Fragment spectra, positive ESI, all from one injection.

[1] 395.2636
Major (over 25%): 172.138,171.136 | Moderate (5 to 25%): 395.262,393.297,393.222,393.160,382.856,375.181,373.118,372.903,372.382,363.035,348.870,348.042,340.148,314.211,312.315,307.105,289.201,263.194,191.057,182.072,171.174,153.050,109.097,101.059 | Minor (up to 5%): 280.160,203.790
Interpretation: Tentative composition C20H35N4O4+. This scan alone may not settle the call. Elutes at 271 s.

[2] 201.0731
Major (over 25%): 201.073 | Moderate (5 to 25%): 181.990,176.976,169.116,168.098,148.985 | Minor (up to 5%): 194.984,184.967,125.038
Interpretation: Reads as inorganic or metal-containing ion. This scan alone may not settle the call. Elutes at 191 s.

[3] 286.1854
Major (over 25%): 270.159,269.160 [C11H25O7+ loss of NH3] | Moderate (5 to 25%): 281.054,241.036,239.163,217.096,209.072,207.121 [C9H19O5+ loss of C2H9NO2],191.060,173.039,156.070,151.096 [C6H15O4+ loss of C5H13NO3],145.089,127.098,107.069 [C4H11O3+ loss of C7H17NO4],101.060 [C5H9O2+ loss of C6H19NO5],89.076,89.058
Interpretation: Likely formula C11H24O7 ([M+NH4]+, ion C11H28NO7+). This scan alone may not settle the call. Elutes at 92 s.
Structure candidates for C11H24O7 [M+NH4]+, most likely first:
- 12% 2-[2-[2,3-bis(2-hydroxyethoxy)propoxy]ethoxy]ethanol, OCCOCCOCC(COCCO)OCCO
- 12% 1,3-bis[2-(2-hydroxyethoxy)ethoxy]propan-2-ol, OCCOCCOCC(O)COCCOCCO
- 6% OCCOCC(CO)(COCCO)COCCO
- 6% COCC(CO)(CO)COCC(CO)(CO)CO
- 64% something else

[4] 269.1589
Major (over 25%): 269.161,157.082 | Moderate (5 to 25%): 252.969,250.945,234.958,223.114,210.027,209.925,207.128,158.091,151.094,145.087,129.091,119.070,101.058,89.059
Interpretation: Ion formula C11H25O7+; adduct and structure open. This scan alone may not settle the call. Elutes at 86 s.

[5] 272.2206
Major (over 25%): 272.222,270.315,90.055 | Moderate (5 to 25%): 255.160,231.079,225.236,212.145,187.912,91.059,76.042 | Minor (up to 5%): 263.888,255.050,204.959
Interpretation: Tentative composition C15H30NO3+. Elutes at 348 s.

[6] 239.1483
Major (over 25%): 239.150 [C10H23O6+ precursor],133.085 [C6H13O3+ from *CCOCCOCCO] | Moderate (5 to 25%): 195.119,177.112 [C8H17O4+ from *CCOCCOCCOCCO],151.097 [C6H15O4+ from *OCCOCCOCCO],89.061 [C4H9O2+ from *CCOCCO] | Minor (up to 5%): 237.158,237.063,227.065,223.119 [C9H19O6+ loss of CH4],221.225,221.032,218.155,210.071,209.068,196.918,145.103,134.092,133.126,126.047,107.072 [C4H11O3+ from *OCCOCCO],89.103,87.037
Interpretation: [M+H]+ of C10H22O6, probably pentaethylene glycol, OCCOCCOCCOCCOCCO. Likely class: Organooxygen compounds. This scan alone may not settle the call. Elutes at 97 s.
Structure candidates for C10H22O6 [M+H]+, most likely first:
- 85% pentaethylene glycol, OCCOCCOCCOCCOCCO
- 15% something else

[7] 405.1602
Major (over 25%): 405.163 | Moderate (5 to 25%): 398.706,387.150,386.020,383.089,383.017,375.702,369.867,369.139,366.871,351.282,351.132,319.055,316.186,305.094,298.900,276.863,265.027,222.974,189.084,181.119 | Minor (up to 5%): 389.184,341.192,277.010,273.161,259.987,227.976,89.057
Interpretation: Neutral losses: H2O to 387.150, 2 H2O to 369.139, 3 H2O to 351.132. Elutes at 347 s.

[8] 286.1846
Major (over 25%): 269.157 [C11H25O7+ loss of NH3] | Moderate (5 to 25%): 270.163,269.124,268.047,267.002,259.099,251.165,251.123,243.166,238.898,207.123 [C9H19O5+ loss of C2H9NO2],167.083,163.093,145.088,133.085 [C6H13O3+ loss of C5H15NO4],119.072 [C5H11O3+ loss of C6H17NO4],101.060 [C5H9O2+ loss of C6H19NO5],89.061 [C4H9O2+ loss of C7H19NO5]
Interpretation: Likely formula C11H24O7 ([M+NH4]+, ion C11H28NO7+). This scan alone may not settle the call. Elutes at 88 s.
Structure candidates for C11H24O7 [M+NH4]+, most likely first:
- 11% 2-[2-[2,3-bis(2-hydroxyethoxy)propoxy]ethoxy]ethanol, OCCOCCOCC(COCCO)OCCO
- 11% 1,3-bis[2-(2-hydroxyethoxy)ethoxy]propan-2-ol, OCCOCCOCC(O)COCCOCCO
- 6% OCCOCC(CO)(COCCO)COCCO
- 5% COCC(CO)(CO)COCC(CO)(CO)CO
- 67% something else

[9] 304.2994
Major (over 25%): 304.299 [C21H38N+ precursor] | Moderate (5 to 25%): 212.237 [C14H30N+ loss of C7H8],91.054 [C7H7+] | Minor (up to 5%): 288.085,266.145,237.164,213.242,212.960,207.056,206.888,204.876,178.063,137.134 [C10H17+ loss of C11H21N],115.998
Interpretation: Likely Benzododecinium, CCCCCCCCCCCC[N+](C)(C)Cc1ccccc1 or a close isomer (C21H38N, [M]+). Likely class: Benzene and substituted derivatives. This scan alone may not settle the call. Elutes at 343 s.
Structure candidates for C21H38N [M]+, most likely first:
- 90% Benzododecinium, CCCCCCCCCCCC[N+](C)(C)Cc1ccccc1
- 10% something else

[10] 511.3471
Major (over 25%): 199.169 [C12H23O2+] | Moderate (5 to 25%): 511.349 [C25H51O10+ precursor],498.490,200.174,145.087 [C7H13O3+] | Minor (up to 5%): 507.495,317.226,299.221,133.088,89.060
Interpretation: Tentative composition C25H51O10+. Elutes at 320 s.
Structure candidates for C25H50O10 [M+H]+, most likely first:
- 11% CCCCCCCCCC(=O)OCCOCCOCC(O)COCCOCCOCCOCCO (in silico)
- 89% something else

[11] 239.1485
Major (over 25%): 239.150 [C10H23O6+ precursor],133.086 [C6H13O3+ from *CCOCCOCCO],89.061 [C4H9O2+ from *CCOCCO] | Moderate (5 to 25%): 237.065,223.120 [C9H19O6+ loss of CH4],215.041,205.105 [C9H17O5+ loss of CH6O],195.134,195.002,177.112 [C8H17O4+ from *CCOCCOCCOCCO],151.095 [C6H15O4+ from *OCCOCCOCCO],134.891,134.087
Interpretation: [M+H]+ of C10H22O6, probably pentaethylene glycol, OCCOCCOCCOCCOCCO. Likely class: Organooxygen compounds. This scan alone may not settle the call. Elutes at 86 s.
Structure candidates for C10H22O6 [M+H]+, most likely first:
- 86% pentaethylene glycol, OCCOCCOCCOCCOCCO
- 14% something else

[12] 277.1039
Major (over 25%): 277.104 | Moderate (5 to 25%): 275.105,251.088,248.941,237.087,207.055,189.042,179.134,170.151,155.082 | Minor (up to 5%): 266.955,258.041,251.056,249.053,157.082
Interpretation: Tentative composition C10H22KO6+. This ion alone may not settle the call. Elutes at 109 s.

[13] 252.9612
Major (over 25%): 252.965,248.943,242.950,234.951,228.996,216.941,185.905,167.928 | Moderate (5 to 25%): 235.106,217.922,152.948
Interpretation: Reads as inorganic or metal-containing ion. This scan alone may not settle the call. Elutes at 255 s.

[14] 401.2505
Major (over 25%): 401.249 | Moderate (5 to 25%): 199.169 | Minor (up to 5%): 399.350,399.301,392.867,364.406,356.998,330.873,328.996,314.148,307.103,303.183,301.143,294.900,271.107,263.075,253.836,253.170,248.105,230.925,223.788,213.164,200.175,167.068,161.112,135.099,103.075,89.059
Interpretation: Fragments with one fitting formula: 89.059 C4H9O2+. Elutes at 309 s.

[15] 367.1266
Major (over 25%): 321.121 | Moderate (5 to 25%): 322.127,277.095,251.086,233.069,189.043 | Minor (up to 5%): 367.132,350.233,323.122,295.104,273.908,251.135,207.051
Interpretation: Ranked ion formulas (unconfirmed): C18H18F3N2O3+ (82% of fragment height). Neutral losses: CH2O2 to 321.121. Elutes at 124 s.

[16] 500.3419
Major (over 25%): 483.318 [C23H47O10+ loss of NH3],171.138 [C10H19O2+] | Moderate (5 to 25%): 500.343 [C23H50NO10+ precursor],484.317 [C22H46NO10+ loss of CH4],172.139 | Minor (up to 5%): 483.379,283.149,261.133,145.087,133.085,103.074
Interpretation: Tentative composition C23H50NO10+. Elutes at 278 s.

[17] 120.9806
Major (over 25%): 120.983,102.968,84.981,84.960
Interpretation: Probably not a sample metabolite as such: calcium adduct ion, CaCH5O4+. This scan alone may not settle the call. Elutes at 236 s.

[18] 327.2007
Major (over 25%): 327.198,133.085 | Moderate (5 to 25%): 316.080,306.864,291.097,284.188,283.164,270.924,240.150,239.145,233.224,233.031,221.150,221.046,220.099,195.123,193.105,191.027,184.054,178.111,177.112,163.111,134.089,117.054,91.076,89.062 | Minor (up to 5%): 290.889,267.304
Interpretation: Tentatively heptaethylene glycol, OCCOCCOCCOCCOCCOCCOCCO (C14H30O8, [M+H]+). Elutes at 142 s.

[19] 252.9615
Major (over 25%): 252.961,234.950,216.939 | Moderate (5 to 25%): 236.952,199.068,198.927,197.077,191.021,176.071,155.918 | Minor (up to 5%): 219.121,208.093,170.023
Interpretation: Reads as inorganic or metal-containing ion. Elutes at 115 s.

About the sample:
Organism: Homo sapiens
MS platform: maXis
Run details: clinical group: healthy; method: C18 reverse phase, ESI positive, maXis; material: facial skin swab; extract: ethanol-water 1:1
Study: Shiseido skin samples
